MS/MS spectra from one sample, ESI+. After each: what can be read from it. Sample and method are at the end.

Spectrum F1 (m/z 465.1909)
465.1924 100 precursor
447.1791 38 C20H27N6O4S+
310.1406 14
281.1028 12
327.1465 8 C14H23N4O3S+
309.1337 8
390.1189 7
253.0755 7
448.1780 7
283.1211 7 C12H19N4O2S+
Assignment: Tentative composition C20H29N6O5S+. Confidence 0.69. It comes off at 3.0 min.

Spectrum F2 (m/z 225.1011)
225.1013 100 precursor
211.0856 45 C13H11N2O+
165.0525 7
177.0586 7
163.0608 5
186.0605 5
116.0455 5
194.0715 5
129.9952 5
202.0689 5
Assignment: Tentative composition C14H13N2O+. A better scan would help confirm this. Confidence 0.73. It comes off at 3.6 min.

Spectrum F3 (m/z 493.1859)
493.1877 100 precursor
283.1171 41
393.1231 17
284.1233 17
311.1494 15
435.1803 12 C19H27N6O4S+
299.1153 12 C12H19N4O3S+
312.1519 11 C18H22N3S+
254.0746 6 C14H12N3S+
446.1626 5
Assignment: Tentative composition C21H29N6O6S+. Confidence 0.58. It comes off at 3.8 min.
Possible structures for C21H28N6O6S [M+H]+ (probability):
0.05 CCNCCNS(=O)(=O)c1ccc(OCC)c(-c2nn3c(CCC(=O)O)nc(C)c3c(=O)[nH]2)c1 (in silico)
0.04 CCCc1nn(C)c2c(=O)[nH]c(-c3cc(S(=O)(=O)NCCNCC(=O)O)ccc3OCC)nc12
0.03 CCCc1nc(C)c2c(=O)[nH]c(-c3cc(S(=O)(=O)NCCNCC)ccc3OCC(=O)O)nn12 (in silico)
0.88 other

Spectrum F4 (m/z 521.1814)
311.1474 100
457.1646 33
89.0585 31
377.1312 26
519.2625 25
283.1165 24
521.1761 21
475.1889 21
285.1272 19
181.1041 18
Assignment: Neutral losses: CH2O2 + H2O to 457.1646. It comes off at 4.0 min.

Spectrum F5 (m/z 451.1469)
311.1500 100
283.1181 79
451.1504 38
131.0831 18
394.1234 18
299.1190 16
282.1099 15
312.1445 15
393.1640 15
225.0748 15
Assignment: Tentative formulas, best first: C22H24N2NaO7+ 0.10. It comes off at 4.1 min.

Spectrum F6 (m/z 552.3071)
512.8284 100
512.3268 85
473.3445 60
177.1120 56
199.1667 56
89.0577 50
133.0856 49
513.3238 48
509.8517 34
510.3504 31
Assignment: By mass alone: 133.0856 C6H13O3+. Often a marker: 133.0856 (polyethylene glycol unit); isomers are possible. It comes off at 5.7 min.

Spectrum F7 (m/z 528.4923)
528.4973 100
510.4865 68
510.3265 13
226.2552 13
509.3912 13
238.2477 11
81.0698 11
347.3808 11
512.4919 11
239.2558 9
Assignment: By mass alone: 81.0698 C6H9+. It comes off at 8.9 min.

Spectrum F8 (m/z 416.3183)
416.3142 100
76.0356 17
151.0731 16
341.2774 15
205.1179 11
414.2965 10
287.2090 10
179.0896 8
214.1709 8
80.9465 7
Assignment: Unassigned. It comes off at 8.9 min.

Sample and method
Source: Homo sapiens
Instrument: maXis
Study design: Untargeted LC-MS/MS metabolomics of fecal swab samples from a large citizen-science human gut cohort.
Material: feces
Clinical group: unhealthy (not otherwise specified)
Extract: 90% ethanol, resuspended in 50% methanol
Data set: AmericanGut3K dataset
